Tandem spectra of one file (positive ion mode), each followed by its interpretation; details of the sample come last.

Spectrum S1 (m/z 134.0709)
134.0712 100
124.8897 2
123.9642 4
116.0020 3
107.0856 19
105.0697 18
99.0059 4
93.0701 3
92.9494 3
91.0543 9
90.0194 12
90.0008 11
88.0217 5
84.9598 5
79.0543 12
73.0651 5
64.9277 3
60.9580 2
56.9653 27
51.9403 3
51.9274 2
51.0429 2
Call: Ion formula probably C7H8N3+. This spectrum alone may not be enough to confirm it. It comes off at 2.4 min.

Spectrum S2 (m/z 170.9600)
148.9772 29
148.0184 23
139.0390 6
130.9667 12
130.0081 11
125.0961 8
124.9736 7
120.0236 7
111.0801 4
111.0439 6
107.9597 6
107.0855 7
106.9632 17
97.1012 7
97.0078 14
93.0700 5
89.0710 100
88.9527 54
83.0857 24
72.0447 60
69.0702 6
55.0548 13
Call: Unassigned. It comes off at 1.6 min.

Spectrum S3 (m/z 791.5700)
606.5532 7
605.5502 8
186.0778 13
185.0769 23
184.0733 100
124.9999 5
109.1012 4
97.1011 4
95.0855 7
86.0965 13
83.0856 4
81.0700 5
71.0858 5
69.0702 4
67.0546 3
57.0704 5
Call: Low-mass fragments fit 95.0855 C7H11+, 86.0965 C5H12N+, 81.0700 C6H9+. It comes off at 5.4 min.

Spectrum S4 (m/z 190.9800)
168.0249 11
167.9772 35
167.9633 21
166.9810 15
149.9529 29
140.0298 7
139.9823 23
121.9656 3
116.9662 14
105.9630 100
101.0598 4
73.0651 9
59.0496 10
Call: Likely inorganic or metal-containing ion. It comes off at 3.7 min.

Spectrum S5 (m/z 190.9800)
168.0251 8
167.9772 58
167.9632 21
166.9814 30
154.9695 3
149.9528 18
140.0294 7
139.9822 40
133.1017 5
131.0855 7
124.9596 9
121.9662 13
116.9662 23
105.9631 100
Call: Likely inorganic or metal-containing ion. It comes off at 2.6 min.

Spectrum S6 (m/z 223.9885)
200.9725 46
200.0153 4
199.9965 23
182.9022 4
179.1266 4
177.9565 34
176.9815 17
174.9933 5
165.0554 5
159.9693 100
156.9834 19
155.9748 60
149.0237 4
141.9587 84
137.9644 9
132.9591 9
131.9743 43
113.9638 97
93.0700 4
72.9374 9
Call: Likely inorganic or metal-containing ion. It comes off at 1.6 min.

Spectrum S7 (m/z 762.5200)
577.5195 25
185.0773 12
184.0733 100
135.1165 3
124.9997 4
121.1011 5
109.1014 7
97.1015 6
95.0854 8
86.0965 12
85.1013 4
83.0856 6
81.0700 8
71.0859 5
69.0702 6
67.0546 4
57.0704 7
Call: Low-mass fragments fit 121.1011 C9H13+, 109.1014 C8H13+, 97.1015 C7H13+, 95.0854 C7H11+, 86.0965 C5H12N+, 83.0856 C6H11+, 81.0700 C6H9+, 71.0859 C5H11+, 69.0702 C5H9+, 57.0704 C4H9+. It comes off at 4.9 min.

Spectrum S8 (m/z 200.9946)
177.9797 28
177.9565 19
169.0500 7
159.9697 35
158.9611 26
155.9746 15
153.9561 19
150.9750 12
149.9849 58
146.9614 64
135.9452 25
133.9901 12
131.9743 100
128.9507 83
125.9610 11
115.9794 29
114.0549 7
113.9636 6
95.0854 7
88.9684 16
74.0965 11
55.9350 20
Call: Likely inorganic or metal-containing ion. It comes off at 3.2 min.

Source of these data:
Mass spectrometer: Q Exactive
Run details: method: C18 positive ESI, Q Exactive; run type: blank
Data set: Amerindians UrbanizationGradient
